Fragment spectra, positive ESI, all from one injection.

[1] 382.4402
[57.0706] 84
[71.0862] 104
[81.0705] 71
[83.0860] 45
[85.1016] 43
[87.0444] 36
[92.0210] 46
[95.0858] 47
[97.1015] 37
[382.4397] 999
The ion is C26H56N+. It comes off at 9.1 min.

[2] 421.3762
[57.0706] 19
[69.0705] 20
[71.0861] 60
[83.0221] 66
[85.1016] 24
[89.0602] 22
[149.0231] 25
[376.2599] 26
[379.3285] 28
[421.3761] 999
Low-mass fragments fit 89.0602 C4H9O2+, 85.1016 C6H13+, 71.0861 C5H11+, 69.0705 C5H9+, 57.0706 C4H9+. Possible markers: 89.0602 (polyethylene glycol unit). It comes off at 9.1 min.

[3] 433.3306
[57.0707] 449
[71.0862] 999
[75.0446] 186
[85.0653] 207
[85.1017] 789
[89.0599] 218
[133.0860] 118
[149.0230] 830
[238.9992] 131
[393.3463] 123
Ion C27H45O4+, likely [M+H]+ of C27H44O4; structure open. It comes off at 9.1 min.
Fragment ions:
m/z 57.0707 C4H9+
m/z 71.0862 C5H11+
m/z 75.0446 C3H7O2+
m/z 85.0653 C5H9O+
m/z 85.1017 C6H13+
m/z 149.0230 C8H5O3+

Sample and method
Sample origin: Homo sapiens
MS platform: Q-Exactive MS
Study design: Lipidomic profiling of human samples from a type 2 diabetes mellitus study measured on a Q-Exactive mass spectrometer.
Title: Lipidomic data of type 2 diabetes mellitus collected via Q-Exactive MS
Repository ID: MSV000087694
